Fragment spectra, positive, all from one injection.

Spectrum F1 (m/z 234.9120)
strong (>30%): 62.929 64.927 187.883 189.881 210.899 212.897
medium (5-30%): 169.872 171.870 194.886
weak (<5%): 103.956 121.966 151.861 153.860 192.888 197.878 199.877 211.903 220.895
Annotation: Likely inorganic or metal-containing ion. Confidence 0.80. The spectrum may be mixed. Elutes at 1697 s. Collision energy 53.

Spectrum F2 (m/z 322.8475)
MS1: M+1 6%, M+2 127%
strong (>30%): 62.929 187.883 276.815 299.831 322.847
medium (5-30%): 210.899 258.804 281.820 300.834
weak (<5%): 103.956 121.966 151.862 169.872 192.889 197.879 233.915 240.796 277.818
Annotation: Likely inorganic or metal-containing ion. Confidence 0.80. Elutes at 1706 s. Collision energy 53.

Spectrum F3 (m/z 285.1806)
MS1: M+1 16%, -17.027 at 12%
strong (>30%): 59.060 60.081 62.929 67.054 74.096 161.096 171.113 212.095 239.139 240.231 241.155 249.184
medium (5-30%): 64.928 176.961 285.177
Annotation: Mass differences fit C2H6O to 239.139. Small ions: 171.113 C8H15N2O2+, 74.096 C4H12N+, 67.054 C5H7+, 60.081 C3H10N+, 59.060 C2H7N2+. Elutes at 1701 s. Collision energy 53.

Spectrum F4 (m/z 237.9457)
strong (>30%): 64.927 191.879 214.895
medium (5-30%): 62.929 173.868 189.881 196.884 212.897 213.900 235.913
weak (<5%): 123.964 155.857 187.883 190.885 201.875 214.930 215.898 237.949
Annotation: Likely inorganic or metal-containing ion. Confidence 0.80. The spectrum may be mixed. Elutes at 1701 s. Collision energy 53.

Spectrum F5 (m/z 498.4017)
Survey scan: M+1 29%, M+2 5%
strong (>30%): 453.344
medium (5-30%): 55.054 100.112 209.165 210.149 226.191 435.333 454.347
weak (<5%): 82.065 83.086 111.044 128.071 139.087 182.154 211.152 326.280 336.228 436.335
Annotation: Mass differences fit C2H7N to 453.344. Small ions: 100.112 C6H14N+, 55.054 C4H7+. Elutes at 1698 s. Collision energy 53.

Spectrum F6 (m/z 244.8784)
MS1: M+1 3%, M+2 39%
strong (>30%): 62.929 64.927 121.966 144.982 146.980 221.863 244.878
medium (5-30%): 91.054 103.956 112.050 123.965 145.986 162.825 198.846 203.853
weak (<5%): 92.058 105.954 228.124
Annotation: Likely inorganic or metal-containing ion. Confidence 0.80. Elutes at 1709 s. Collision energy 53.

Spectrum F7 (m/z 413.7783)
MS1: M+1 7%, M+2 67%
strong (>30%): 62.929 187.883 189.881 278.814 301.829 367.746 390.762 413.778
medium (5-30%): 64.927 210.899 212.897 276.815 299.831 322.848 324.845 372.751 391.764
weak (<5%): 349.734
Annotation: Likely inorganic or metal-containing ion. Confidence 0.80. Elutes at 1699 s. Collision energy 53.

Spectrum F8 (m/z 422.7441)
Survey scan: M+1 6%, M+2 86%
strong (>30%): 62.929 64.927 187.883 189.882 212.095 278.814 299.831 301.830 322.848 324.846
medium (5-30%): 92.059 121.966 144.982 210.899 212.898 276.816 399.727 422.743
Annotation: Likely inorganic or metal-containing ion. Confidence 0.80. Elutes at 1699 s. Collision energy 53.

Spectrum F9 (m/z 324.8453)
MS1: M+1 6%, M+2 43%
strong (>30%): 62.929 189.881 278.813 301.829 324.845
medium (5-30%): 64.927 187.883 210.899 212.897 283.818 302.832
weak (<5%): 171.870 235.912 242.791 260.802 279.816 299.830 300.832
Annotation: Likely inorganic or metal-containing ion. Confidence 0.80. Elutes at 1702 s. Collision energy 53.

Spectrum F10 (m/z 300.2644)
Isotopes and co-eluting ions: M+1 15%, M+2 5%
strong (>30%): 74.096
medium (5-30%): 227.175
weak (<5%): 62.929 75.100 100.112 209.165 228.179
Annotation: Formula candidates: C16H34N3O2+ (score 0.86, explains 73%). Top candidate: [M+H]+ of C16H33N3O2. Under C16H34N3O2+: fragments: 227.175 C12H23N2O2+, 74.096 C4H12N+. Elutes at 1697 s. Collision energy 53.

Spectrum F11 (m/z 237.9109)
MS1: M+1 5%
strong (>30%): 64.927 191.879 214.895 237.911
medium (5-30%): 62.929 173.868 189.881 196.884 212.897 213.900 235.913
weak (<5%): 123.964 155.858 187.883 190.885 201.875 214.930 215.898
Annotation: Likely inorganic or metal-containing ion. Confidence 0.80. Elutes at 1705 s. Collision energy 53.

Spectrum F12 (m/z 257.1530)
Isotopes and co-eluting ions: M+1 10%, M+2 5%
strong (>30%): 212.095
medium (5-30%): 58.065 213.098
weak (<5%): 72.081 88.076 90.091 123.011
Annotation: Mass differences fit C2H7N to 212.095. Small ions: 58.065 C3H8N+. Elutes at 1697 s. Collision energy 53.

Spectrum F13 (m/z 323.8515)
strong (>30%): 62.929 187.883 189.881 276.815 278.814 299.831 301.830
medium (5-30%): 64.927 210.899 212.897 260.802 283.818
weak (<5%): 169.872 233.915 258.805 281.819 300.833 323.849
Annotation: Likely inorganic or metal-containing ion. Confidence 0.80. Elutes at 1698 s. Collision energy 53.

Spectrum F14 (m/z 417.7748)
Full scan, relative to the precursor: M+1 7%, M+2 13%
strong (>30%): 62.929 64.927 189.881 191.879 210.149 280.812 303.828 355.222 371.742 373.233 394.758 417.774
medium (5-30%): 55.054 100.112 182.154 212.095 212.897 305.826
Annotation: Likely inorganic or metal-containing ion. Confidence 0.80. Elutes at 1702 s. Collision energy 53.

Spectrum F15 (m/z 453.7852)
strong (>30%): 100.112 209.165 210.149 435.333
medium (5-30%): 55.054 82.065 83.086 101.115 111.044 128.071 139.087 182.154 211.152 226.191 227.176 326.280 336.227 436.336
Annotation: Small ions: 139.087 C7H11N2O+, 128.071 C6H10NO2+, 111.044 C6H7O2+, 100.112 C6H14N+, 83.086 C6H11+, 82.065 C5H8N+, 55.054 C4H7+. The spectrum may be mixed. Elutes at 1702 s. Collision energy 53.

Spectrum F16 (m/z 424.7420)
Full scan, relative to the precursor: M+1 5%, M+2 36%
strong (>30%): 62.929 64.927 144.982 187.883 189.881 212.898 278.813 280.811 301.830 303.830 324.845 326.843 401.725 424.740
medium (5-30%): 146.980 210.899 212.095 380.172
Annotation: Likely inorganic or metal-containing ion. Confidence 0.80. Elutes at 1699 s. Collision energy 53.

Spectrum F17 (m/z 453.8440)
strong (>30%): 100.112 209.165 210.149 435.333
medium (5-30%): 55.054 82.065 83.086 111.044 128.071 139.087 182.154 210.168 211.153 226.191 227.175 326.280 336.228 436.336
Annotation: Small ions: 139.087 C7H11N2O+, 128.071 C6H10NO2+, 111.044 C6H7O2+, 100.112 C6H14N+, 83.086 C6H11+, 82.065 C5H8N+, 55.054 C4H7+. The spectrum may be mixed. Elutes at 1706 s. Collision energy 53.

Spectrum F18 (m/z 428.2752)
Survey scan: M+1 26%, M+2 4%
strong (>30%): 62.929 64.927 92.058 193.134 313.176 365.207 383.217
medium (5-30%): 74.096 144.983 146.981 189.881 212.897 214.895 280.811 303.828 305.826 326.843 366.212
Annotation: Mass differences fit C2H7N to 383.217. Small ions: 74.096 C4H12N+. Elutes at 1706 s. Collision energy 53.

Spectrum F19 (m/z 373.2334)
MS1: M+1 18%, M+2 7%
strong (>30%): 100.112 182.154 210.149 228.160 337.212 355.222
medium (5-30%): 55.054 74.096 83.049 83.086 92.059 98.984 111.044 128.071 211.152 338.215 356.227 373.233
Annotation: [M+H]+ of C18H32N2O6, probably O=C(O)CCCCC(=O)NCCCCCCNC(=O)CCCCC(=O)O. Confidence 0.75. Elutes at 1698 s. Collision energy 53.
Candidates for C18H32N2O6 [M+H]+, with the chance of each: O=C(O)CCCCC(=O)NCCCCCCNC(=O)CCCCC(=O)O, p=0.75; something else, p=0.25
Fragment ions: 373.233 precursor; 337.212 C18H29N2O4+ (2 H2O lost); 228.160 C12H22NO3+; 210.149 C12H20NO2+; 182.154 C11H20NO+; 128.071 C6H10NO2+; 111.044 C6H7O2+; 100.112 C6H14N+; 83.086 C6H11+; 83.049 C5H7O+; 74.096 C4H12N+; 55.054 C4H7+

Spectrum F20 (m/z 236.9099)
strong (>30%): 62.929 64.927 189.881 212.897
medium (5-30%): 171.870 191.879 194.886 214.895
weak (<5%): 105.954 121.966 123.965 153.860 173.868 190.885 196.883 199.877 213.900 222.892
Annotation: Likely inorganic or metal-containing ion. Confidence 0.80. The spectrum may be mixed. Elutes at 1697 s. Collision energy 53.

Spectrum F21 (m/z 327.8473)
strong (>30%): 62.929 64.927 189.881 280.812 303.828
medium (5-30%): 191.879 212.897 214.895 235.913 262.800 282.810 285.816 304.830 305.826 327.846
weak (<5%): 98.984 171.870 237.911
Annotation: Likely inorganic or metal-containing ion. Confidence 0.80. Elutes at 1698 s. Collision energy 53.

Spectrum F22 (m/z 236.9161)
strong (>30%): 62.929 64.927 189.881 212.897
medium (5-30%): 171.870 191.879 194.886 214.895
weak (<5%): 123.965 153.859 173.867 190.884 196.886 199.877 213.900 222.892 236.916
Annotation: Likely inorganic or metal-containing ion. Confidence 0.80. Elutes at 1701 s. Collision energy 53.

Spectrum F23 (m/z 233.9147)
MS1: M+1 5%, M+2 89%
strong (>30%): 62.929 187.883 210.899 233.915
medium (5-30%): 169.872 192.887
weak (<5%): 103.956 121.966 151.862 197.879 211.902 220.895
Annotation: Likely inorganic or metal-containing ion. Confidence 0.80. Elutes at 1705 s. Collision energy 53.

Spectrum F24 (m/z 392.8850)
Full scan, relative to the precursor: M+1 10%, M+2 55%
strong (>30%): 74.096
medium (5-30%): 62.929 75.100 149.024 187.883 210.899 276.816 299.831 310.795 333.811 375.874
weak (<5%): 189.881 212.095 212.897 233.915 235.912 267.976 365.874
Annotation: Mass differences fit C3H9N to 333.811. Small ions: 74.096 C4H12N+. Elutes at 1698 s. Collision energy 53.

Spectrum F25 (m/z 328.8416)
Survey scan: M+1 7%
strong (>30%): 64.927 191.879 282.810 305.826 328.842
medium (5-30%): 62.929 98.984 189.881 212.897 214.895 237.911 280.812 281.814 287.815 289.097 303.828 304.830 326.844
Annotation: Likely inorganic or metal-containing ion. Confidence 0.80. Elutes at 1706 s. Collision energy 53.

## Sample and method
Instrument: Thermo Q Exactive Orbitrap
Sample metadata: method: MS/MS positive mode; run type: pooled QC; chromatography: HILIC; SeQuant ZIC-pHILIC (150 x 4.2 mm, 5 um); material: Cultured cells
Data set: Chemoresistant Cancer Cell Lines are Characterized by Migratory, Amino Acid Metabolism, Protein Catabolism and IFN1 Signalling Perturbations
